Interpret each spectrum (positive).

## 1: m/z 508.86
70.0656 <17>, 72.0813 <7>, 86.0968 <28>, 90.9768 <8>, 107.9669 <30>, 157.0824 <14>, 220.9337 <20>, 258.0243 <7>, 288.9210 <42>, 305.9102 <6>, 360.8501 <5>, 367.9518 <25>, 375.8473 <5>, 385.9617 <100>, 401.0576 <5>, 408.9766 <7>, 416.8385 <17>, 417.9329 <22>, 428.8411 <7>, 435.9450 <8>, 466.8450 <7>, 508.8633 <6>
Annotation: Reads as inorganic or metal-containing ion. tR 8.6 min.

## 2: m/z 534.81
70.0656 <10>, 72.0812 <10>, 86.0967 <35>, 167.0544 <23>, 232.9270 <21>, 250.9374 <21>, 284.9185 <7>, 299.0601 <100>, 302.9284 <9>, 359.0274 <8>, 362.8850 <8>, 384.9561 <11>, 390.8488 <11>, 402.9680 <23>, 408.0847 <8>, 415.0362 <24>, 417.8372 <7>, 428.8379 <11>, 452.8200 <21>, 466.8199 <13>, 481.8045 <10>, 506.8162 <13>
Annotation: Reads as inorganic or metal-containing ion. tR 8.7 min.

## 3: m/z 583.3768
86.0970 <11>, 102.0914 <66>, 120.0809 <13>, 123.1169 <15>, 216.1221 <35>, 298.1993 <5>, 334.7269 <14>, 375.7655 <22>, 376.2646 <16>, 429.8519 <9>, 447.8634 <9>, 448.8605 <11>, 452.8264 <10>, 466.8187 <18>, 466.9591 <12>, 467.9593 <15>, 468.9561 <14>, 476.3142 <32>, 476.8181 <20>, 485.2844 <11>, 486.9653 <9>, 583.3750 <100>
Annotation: Fragments with one fitting formula: 123.1169 C9H15+, 120.0809 C8H10N+, 86.0970 C5H12N+. tR 8.7 min.

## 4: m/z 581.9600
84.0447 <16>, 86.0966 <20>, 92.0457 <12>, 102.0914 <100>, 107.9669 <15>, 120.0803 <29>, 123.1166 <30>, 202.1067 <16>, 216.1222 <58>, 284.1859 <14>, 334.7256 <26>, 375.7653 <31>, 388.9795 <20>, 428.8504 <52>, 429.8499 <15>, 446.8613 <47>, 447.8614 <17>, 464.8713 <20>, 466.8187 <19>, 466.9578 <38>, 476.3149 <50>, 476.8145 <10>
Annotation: Fragments with one fitting formula: 123.1166 C9H15+, 86.0966 C5H12N+, 84.0447 C4H6NO+. tR 8.7 min.

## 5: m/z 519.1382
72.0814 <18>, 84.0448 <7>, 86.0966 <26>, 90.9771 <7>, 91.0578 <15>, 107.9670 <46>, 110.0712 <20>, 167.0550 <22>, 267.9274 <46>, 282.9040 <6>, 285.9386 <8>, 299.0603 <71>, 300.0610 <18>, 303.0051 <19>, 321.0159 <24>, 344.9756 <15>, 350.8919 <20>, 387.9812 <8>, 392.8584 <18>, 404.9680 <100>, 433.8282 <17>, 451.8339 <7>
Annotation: Fragments with one fitting formula: 110.0712 C5H8N3+, 86.0966 C5H12N+, 84.0448 C4H6NO+, 72.0814 C4H10N+. tR 8.7 min.

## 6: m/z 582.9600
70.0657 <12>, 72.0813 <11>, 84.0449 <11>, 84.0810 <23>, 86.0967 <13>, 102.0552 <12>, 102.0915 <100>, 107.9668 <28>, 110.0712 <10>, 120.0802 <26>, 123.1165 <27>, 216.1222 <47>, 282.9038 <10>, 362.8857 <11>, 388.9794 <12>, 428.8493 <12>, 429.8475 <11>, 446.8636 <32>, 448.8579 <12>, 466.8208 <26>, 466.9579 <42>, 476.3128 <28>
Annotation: Fragments with one fitting formula: 123.1165 C9H15+, 110.0712 C5H8N3+, 102.0915 C5H12NO+, 102.0552 C4H8NO2+, 86.0967 C5H12N+, 84.0810 C5H10N+, 84.0449 C4H6NO+, 72.0813 C4H10N+, 70.0657 C4H8N+. tR 8.8 min.

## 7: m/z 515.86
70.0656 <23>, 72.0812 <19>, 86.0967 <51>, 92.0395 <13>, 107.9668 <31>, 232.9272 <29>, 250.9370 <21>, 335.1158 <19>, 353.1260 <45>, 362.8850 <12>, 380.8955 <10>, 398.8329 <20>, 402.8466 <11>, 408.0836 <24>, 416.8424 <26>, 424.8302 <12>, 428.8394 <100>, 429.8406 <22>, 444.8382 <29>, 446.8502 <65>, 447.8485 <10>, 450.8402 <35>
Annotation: Reads as inorganic or metal-containing ion. tR 8.9 min.

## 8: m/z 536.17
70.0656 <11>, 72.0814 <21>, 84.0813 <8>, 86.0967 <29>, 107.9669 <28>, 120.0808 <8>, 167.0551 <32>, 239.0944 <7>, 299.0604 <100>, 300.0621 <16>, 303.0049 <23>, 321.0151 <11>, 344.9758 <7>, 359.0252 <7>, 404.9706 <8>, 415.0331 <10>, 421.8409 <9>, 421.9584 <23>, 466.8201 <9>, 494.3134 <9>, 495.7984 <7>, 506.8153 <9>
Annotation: Fragments with one fitting formula: 120.0808 C8H10N+, 86.0967 C5H12N+, 84.0813 C5H10N+, 72.0814 C4H10N+, 70.0656 C4H8N+. tR 8.9 min.

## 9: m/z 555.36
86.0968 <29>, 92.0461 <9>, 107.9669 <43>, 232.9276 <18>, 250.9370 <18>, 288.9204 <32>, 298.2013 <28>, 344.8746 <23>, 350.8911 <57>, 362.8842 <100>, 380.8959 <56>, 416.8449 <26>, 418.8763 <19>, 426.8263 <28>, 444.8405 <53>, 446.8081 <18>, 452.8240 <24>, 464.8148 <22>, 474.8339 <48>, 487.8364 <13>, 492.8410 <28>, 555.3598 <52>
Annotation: Fragments with one fitting formula: 86.0968 C5H12N+. tR 8.9 min.

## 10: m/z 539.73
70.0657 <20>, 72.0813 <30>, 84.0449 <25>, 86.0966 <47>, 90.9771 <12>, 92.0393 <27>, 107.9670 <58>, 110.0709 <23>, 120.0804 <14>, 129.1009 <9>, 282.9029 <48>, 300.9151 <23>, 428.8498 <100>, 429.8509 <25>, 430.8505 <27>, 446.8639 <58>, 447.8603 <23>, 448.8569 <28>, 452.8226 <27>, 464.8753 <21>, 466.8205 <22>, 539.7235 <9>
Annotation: Reads as inorganic or metal-containing ion. tR 9.0 min.

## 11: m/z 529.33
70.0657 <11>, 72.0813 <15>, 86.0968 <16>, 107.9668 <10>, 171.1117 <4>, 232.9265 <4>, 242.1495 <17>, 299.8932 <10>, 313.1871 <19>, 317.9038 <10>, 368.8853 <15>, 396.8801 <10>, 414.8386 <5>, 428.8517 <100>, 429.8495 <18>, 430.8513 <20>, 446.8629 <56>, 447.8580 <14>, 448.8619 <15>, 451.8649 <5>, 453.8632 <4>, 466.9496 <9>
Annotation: Fragments with one fitting formula: 86.0968 C5H12N+, 72.0813 C4H10N+, 70.0657 C4H8N+. tR 9.0 min.

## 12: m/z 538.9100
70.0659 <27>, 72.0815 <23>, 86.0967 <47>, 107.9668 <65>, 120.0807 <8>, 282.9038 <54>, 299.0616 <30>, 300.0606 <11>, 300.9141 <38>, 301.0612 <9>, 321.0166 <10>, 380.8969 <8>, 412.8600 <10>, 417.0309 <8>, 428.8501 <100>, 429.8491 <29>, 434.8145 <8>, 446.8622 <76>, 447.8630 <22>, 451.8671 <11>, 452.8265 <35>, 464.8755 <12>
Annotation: Reads as inorganic or metal-containing ion. tR 9.1 min.

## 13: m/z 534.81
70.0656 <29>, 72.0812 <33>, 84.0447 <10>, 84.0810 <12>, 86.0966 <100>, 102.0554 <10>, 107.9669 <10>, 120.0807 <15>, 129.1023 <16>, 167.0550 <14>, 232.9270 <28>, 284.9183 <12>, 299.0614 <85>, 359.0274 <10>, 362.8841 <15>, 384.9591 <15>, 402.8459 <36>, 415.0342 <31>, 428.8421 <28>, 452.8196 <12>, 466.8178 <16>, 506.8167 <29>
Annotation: Reads as inorganic or metal-containing ion. tR 9.2 min.

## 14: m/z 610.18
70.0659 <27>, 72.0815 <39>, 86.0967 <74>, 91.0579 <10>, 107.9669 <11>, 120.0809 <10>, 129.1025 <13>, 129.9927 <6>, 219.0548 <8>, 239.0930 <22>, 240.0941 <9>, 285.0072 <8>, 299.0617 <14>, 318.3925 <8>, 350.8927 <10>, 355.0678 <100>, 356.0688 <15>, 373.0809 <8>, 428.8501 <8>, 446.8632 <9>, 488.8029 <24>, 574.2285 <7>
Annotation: Reads as siloxane background ion. tR 9.2 min.

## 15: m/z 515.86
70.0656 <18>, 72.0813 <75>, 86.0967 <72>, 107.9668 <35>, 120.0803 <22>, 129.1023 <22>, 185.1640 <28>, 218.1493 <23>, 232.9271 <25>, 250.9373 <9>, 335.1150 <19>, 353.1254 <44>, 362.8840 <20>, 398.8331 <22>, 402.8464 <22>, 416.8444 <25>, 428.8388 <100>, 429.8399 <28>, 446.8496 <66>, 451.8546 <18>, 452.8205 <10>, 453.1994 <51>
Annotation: Reads as inorganic or metal-containing ion. tR 9.3 min.

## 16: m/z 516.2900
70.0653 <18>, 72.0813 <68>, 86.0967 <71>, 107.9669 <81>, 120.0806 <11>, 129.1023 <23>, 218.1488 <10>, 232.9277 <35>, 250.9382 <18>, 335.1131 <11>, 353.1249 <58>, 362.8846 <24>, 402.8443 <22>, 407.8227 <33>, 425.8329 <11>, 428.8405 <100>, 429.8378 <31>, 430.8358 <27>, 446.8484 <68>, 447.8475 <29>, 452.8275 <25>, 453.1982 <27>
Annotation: Fragments with one fitting formula: 120.0806 C8H10N+, 86.0967 C5H12N+, 72.0813 C4H10N+, 70.0653 C4H8N+. tR 9.3 min.

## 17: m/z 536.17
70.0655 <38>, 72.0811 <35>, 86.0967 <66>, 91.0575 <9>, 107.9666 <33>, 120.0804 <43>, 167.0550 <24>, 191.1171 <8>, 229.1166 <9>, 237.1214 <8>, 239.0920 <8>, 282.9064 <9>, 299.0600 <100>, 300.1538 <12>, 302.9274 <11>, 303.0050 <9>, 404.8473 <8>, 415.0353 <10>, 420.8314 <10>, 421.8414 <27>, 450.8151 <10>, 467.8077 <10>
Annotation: Fragments with one fitting formula: 120.0804 C8H10N+, 86.0967 C5H12N+, 72.0811 C4H10N+, 70.0655 C4H8N+. tR 9.4 min.

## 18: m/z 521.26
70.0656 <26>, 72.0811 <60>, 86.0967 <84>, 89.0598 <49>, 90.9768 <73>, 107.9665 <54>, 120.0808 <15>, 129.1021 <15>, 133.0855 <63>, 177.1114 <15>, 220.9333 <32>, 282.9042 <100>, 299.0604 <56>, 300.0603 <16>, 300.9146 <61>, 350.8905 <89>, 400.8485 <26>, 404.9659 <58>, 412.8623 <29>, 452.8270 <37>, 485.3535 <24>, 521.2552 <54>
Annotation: Fragments with one fitting formula: 120.0808 C8H10N+, 89.0598 C4H9O2+, 86.0967 C5H12N+, 72.0811 C4H10N+, 70.0656 C4H8N+. tR 9.4 min.

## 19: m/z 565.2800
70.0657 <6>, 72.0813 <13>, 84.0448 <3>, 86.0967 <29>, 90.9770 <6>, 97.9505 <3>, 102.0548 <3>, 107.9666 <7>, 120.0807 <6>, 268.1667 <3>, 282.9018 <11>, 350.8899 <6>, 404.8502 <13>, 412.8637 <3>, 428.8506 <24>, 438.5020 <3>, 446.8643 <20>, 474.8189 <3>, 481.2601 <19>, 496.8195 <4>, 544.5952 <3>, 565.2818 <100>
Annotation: Fragments with one fitting formula: 120.0807 C8H10N+, 102.0548 C4H8NO2+, 86.0967 C5H12N+, 84.0448 C4H6NO+, 72.0813 C4H10N+, 70.0657 C4H8N+. tR 9.4 min.

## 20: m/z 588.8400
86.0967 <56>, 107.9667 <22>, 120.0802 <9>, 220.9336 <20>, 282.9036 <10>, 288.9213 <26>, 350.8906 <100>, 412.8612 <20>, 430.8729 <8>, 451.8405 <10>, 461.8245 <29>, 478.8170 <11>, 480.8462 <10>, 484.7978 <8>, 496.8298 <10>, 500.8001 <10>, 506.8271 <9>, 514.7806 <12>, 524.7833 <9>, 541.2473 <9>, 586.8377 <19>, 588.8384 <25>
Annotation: Reads as inorganic or metal-containing ion. tR 9.5 min.

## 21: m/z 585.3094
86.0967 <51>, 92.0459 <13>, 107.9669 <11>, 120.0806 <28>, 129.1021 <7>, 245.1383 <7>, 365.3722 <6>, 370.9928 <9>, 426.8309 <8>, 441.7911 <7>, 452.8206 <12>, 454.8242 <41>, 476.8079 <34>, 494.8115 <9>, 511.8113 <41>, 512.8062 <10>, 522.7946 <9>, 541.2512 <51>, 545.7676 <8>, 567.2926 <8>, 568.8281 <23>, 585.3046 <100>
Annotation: Fragments with one fitting formula: 120.0806 C8H10N+, 86.0967 C5H12N+. tR 9.5 min.

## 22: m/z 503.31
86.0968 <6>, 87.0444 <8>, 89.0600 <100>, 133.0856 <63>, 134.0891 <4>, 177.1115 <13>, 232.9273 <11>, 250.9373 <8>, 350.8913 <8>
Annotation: Fragments with one fitting formula: 89.0600 C4H9O2+, 87.0444 C4H7O2+, 86.0968 C5H12N+. tR 9.5 min.

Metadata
Sample origin: Nostoc punctiforme
MS platform: Q Exactive
Study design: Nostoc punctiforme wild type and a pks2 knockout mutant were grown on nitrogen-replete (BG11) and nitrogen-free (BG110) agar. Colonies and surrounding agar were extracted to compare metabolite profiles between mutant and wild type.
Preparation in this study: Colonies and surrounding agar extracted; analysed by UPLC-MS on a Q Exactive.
Run details: strain: ATCC 29133 (PCC 73102); genotype: pks2 knockout; extract: colony and surrounding agar
Title: Nostoc punctiforme ATCC 29133
Accession: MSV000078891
